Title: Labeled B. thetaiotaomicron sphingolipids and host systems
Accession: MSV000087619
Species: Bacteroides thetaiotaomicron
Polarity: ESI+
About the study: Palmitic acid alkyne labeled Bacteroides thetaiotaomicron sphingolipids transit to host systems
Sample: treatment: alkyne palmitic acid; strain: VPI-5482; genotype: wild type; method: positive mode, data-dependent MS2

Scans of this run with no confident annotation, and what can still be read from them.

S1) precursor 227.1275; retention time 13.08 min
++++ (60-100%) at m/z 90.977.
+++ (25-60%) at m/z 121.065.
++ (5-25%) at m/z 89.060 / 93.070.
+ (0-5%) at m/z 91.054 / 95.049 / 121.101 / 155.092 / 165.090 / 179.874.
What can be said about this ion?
Composition C12H19O4+; not identified further. Much of the strong signal is not assigned to this ion.

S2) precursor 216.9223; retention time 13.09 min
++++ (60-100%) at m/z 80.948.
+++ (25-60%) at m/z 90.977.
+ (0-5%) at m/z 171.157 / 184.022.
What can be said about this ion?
Likely inorganic or metal-containing ion. Estimated probability 0.65.

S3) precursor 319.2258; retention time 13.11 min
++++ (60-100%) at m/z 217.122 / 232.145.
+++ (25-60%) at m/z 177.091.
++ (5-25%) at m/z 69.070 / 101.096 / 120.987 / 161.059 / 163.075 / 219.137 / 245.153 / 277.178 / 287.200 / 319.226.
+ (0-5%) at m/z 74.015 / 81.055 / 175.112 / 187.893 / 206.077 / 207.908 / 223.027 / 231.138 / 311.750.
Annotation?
Mass differences fit CH4O to 287.200, C3H6 to 277.178. By mass alone: 101.096 C6H13O+, 69.070 C5H9+. Candidate ion formulas, none certain: C20H31O3+ (73% of fragment height). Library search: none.

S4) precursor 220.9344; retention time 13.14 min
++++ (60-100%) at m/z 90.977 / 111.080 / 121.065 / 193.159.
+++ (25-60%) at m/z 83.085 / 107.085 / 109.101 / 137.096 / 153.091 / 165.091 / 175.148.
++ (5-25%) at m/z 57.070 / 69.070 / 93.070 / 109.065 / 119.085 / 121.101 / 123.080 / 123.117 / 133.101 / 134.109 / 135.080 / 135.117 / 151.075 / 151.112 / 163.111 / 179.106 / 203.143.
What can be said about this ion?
Formula: undetermined. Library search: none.

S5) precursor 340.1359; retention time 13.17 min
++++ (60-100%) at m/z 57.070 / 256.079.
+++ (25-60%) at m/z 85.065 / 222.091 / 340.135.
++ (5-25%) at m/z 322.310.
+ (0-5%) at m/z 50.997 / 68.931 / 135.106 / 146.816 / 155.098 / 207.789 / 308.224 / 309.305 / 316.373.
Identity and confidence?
Candidate ion formulas, none certain: C20H22NO2S+ (60% of fragment height). If right, neutral C20H21NO2S, [M+H]+. Assuming C20H22NO2S+: assigned ions: 256.079 C15H14NOS+, 222.091 C15H12NO+, 85.065 C5H9O+, 57.070 C4H9+. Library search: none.

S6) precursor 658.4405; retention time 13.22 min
++++ (60-100%) at m/z 120.966 / 164.008 [C2H8NNaO4P+].
+++ (25-60%) at m/z 495.440 [C31H59O4+] / 517.421 [C31H58NaO4+].
++ (5-25%) at m/z 57.070 [C4H9+] / 71.086 [C5H11+] / 81.070 [C6H9+] / 83.086 [C6H11+] / 85.101 [C6H13+] / 95.085 [C7H11+] / 97.101 [C7H13+] / 109.101 [C8H13+] / 111.117 [C8H15+] / 123.117 [C9H15+] / 145.998 [C2H6NNaO3P+] / 373.175 [C16H31NaO6P+].
+ (0-5%) at m/z 51.000 / 67.013 / 640.734.
What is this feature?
Composition C33H66NNaO8P+; not identified further. Class: Glycerophospholipids. Estimated probability 0.99.

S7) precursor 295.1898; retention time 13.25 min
++++ (60-100%) at m/z 57.070 [C4H9+].
++ (5-25%) at m/z 83.085 [C6H11+] / 95.085 [C7H11+] / 109.101 [C8H13+] / 127.112 [C8H15O+] / 179.107 [C11H15O2+] / 179.143 [C12H19O+] / 277.215.
+ (0-5%) at m/z 50.997 / 58.004 / 81.070 / 90.976 / 119.085 / 147.117 / 156.183 / 158.932 / 165.127 [C11H17O+] / 207.099 / 221.150 / 237.109.
Best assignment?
C17H27O4+; most likely C17H26O4 as [M+H]+. No structure assigned. Estimated probability 0.81.

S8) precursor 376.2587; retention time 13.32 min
++++ (60-100%) at m/z 376.258 [C21H34N3O3+ precursor].
++ (5-25%) at m/z 293.185 [C16H25N2O3+ (C5H9N lost)] / 302.185 [C17H24N3O2+ (C4H10O lost)].
+ (0-5%) at m/z 57.070 [C4H9+ (*C(C)(C)C)] / 209.128 [C11H17N2O2+] / 275.174 [C16H23N2O2+ (*c1cc(NC(=O)C(C)(C)C)cc(NC(=O)C(C)(C)C)c1)] / 292.201 [C16H26N3O2+ (*Nc1cc(NC(=O)C(C)(C)C)cc(NC(=O)C(C)(C)C)c1)] / 358.247.
Annotation?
[M+H]+ of C21H33N3O3, probably CC(C)(C)C(=O)Nc1cc(NC(=O)C(C)(C)C)cc(NC(=O)C(C)(C)C)c1. Class: Benzene and substituted derivatives. Estimated probability 0.76.
Possible structures for C21H33N3O3 [M+H]+ (probability): CC(C)(C)C(=O)Nc1cc(NC(=O)C(C)(C)C)cc(NC(=O)C(C)(C)C)c1 (0.76) | other (0.24)

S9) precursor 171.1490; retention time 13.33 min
++++ (60-100%) at m/z 89.071 [C3H9N2O+ (C6H10 lost)] / 171.149 [C9H19N2O+ precursor].
+++ (25-60%) at m/z 72.044 [C3H6NO+ (C6H13N lost)].
++ (5-25%) at m/z 55.054 [C4H7+] / 69.070 [C5H9+] / 83.086 [C6H11+ (C3H8N2O lost)].
+ (0-5%) at m/z 57.070 [C4H9+] / 98.037 / 125.096 / 133.171 / 135.108 / 147.969 / 155.094.
Annotation?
C9H19N2O+; most likely C9H18N2O as [M+H]+. No structure assigned. Estimated probability 0.89.
Possible structures for C9H18N2O [M+H]+ (probability): 3-Cyclohexyl-1,1-dimethylurea, CN(C)C(=O)NC1CCCCC1 (0.14) | other (0.86)

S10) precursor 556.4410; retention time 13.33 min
++++ (60-100%) at m/z 89.060 [C4H9O2+].
+++ (25-60%) at m/z 133.086 [C6H13O3+].
++ (5-25%) at m/z 57.070 [C4H9+] / 71.086 [C5H11+] / 73.065 [C4H9O+] / 85.101 [C6H13+] / 97.101 [C7H13+] / 177.112 [C8H17O4+].
+ (0-5%) at m/z 58.996 / 83.086 / 99.117 / 117.091 [C6H13O2+] / 135.102 / 188.868 / 201.826 / 219.148 / 249.961 / 331.269.
Annotation?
Likely Octaethylene glycol monododecyl ether, CCCCCCCCCCCCOCCOCCOCCOCCOCCOCCOCCOCCO or a close isomer (C28H58O9, [M+NH4]+). Class: Organooxygen compounds. Estimated probability 0.74.
Possible structures for C28H58O9 [M+NH4]+ (probability): Octaethylene glycol monododecyl ether, CCCCCCCCCCCCOCCOCCOCCOCCOCCOCCOCCOCCO (0.74) | other (0.26)

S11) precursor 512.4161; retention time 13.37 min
++++ (60-100%) at m/z 89.060 [C4H9O2+].
+++ (25-60%) at m/z 57.070 [C4H9+] / 133.086 [C6H13O3+].
++ (5-25%) at m/z 71.085 [C5H11+] / 73.065 [C4H9O+] / 85.101 [C6H13+] / 177.112 [C8H17O4+].
+ (0-5%) at m/z 69.070 / 87.044 / 99.117 / 107.070 / 117.091.
Identity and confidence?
[M+NH4]+ of C26H54O8; a weak lead is Dodecylheptaglycol, CCCCCCCCCCCCOCCOCCOCCOCCOCCOCCOCCO or something close to it. Class: Organooxygen compounds. Estimated probability 0.53.
Possible structures for C26H54O8 [M+NH4]+ (probability): Dodecylheptaglycol, CCCCCCCCCCCCOCCOCCOCCOCCOCCOCCOCCO (0.53) | other (0.47)

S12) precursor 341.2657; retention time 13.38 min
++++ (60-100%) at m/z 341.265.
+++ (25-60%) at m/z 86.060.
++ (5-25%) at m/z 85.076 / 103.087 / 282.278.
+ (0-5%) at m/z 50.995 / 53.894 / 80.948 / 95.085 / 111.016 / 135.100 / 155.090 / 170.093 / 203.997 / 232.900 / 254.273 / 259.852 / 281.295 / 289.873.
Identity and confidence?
By mass alone: 103.087 C4H11N2O+, 95.085 C7H11+, 86.060 C4H8NO+, 85.076 C4H9N2+. Candidate ion formulas, none certain: C16H33N6O2+ (40% of fragment height). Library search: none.

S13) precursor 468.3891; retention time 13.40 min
++++ (60-100%) at m/z 89.060.
+++ (25-60%) at m/z 57.070 [C4H9+] / 71.085 [C5H11+] / 133.086.
++ (5-25%) at m/z 85.101 [C6H13+].
+ (0-5%) at m/z 73.065 [C4H9O+] / 87.044 / 99.117 / 107.070 / 117.091 / 177.112.
What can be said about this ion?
[M+NH4]+ of C24H50O7; a weak lead is Hexaethylene glycol monododecyl ether, CCCCCCCCCCCCOCCOCCOCCOCCOCCOCCO or something close to it. Class: Organooxygen compounds. Estimated probability 0.55.
Possible structures for C24H50O7 [M+NH4]+ (probability): Hexaethylene glycol monododecyl ether, CCCCCCCCCCCCOCCOCCOCCOCCOCCOCCO (0.55) | other (0.45)

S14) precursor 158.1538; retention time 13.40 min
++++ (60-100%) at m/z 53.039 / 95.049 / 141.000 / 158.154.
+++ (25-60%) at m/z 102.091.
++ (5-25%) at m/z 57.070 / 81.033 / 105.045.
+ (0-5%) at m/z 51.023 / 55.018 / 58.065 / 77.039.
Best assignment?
C9H20NO+; most likely C9H19NO as [M+H]+. No structure assigned.

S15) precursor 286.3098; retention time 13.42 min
++++ (60-100%) at m/z 268.299 [C18H38N+ (H2O lost)].
+++ (25-60%) at m/z 258.278 [C16H36NO+ (C2H4 lost)].
++ (5-25%) at m/z 57.070 [C4H9+] / 69.070 [C5H9+] / 97.101 [C7H13+] / 179.881 / 268.263 / 286.309 [C18H40NO+ precursor].
+ (0-5%) at m/z 58.065 [C3H8N+] / 80.948 / 104.002 / 104.854 / 155.099 / 165.006 / 196.127.
What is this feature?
Tentatively the lipid SPB 18:0;O (C18H39NO, [M+H]+). Estimated probability 0.52.

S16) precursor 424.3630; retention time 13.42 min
++++ (60-100%) at m/z 89.060.
+++ (25-60%) at m/z 57.070 [C4H9+] / 133.086.
++ (5-25%) at m/z 71.086 [C5H11+] / 85.101 [C6H13+].
+ (0-5%) at m/z 52.047 / 60.901 / 73.065 [C4H9O+] / 87.884 / 97.101 [C7H13+] / 107.070 [C4H11O3+] / 109.101 / 177.111 / 223.954 / 405.497 / 421.771.
Which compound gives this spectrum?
[M+NH4]+ of C22H46O6; a weak lead is Laureth-5, CCCCCCCCCCCCOCCOCCOCCOCCOCCO or something close to it. Class: Organooxygen compounds. Estimated probability 0.67.
Possible structures for C22H46O6 [M+NH4]+ (probability): Laureth-5, CCCCCCCCCCCCOCCOCCOCCOCCOCCO (0.67) | CCCCCC(C)CCCCCOCCOCCOCCOCCOCCO (0.07) | CCCCCCCCC(C)CCOCCOCCOCCOCCOCCO (0.06) | CCCCCCC(C)CCCCOCCOCCOCCOCCOCCO (0.03) | other (0.17)

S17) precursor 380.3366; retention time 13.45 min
++++ (60-100%) at m/z 89.060.
+++ (25-60%) at m/z 133.086.
++ (5-25%) at m/z 57.070 [C4H9+] / 71.085 [C5H11+] / 85.101 [C6H13+] / 97.101 [C7H13+] / 107.070 [C4H11O3+] / 179.879 / 195.122 [C8H19O5+].
+ (0-5%) at m/z 58.980 / 151.097 [C6H15O4+] / 180.058 / 270.296 / 333.169.
Which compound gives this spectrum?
Likely 3,6,9,12-Tetraoxatetracosan-1-ol, CCCCCCCCCCCCOCCOCCOCCOCCO or a close isomer (C20H42O5, [M+NH4]+). Class: Organooxygen compounds. Estimated probability 0.80.
Possible structures for C20H42O5 [M+NH4]+ (probability): 3,6,9,12-Tetraoxatetracosan-1-ol, CCCCCCCCCCCCOCCOCCOCCOCCO (0.80) | 2-[2-[2-[2-(5-methylundecoxy)ethoxy]ethoxy]ethoxy]ethanol, CCCCCCC(C)CCCCOCCOCCOCCOCCO (0.05) | other (0.15)

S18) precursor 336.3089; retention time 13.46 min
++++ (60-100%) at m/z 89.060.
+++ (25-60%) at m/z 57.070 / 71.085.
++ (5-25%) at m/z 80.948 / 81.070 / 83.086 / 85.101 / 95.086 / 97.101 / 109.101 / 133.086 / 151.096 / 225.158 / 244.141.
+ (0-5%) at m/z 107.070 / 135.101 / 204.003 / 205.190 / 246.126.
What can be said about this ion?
By mass alone: 151.096 C6H15O4+, 133.086 C6H13O3+, 109.101 C8H13+, 97.101 C7H13+, 95.086 C7H11+, 89.060 C4H9O2+, 85.101 C6H13+, 83.086 C6H11+, 81.070 C6H9+, 71.085 C5H11+, 57.070 C4H9+. Often a marker: 89.060 (polyethylene glycol unit); isomers are possible. Formula: undetermined. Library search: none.

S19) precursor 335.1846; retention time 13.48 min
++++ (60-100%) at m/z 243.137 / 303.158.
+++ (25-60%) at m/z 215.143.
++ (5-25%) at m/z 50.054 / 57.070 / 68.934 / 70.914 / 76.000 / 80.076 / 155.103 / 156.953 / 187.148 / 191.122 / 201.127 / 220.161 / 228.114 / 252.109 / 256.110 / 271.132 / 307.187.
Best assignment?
Mass differences fit CH4O to 303.158. Candidate ion formulas, none certain: C19H27O5+ (62% of fragment height). Assuming C19H27O5+: fragments: 303.158 C18H23O4+, 271.132 C17H19O3+, 243.137 C16H19O2+, 215.143 C15H19O+, 201.127 C14H17O+, 187.148 C14H19+, 57.070 C4H9+. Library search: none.
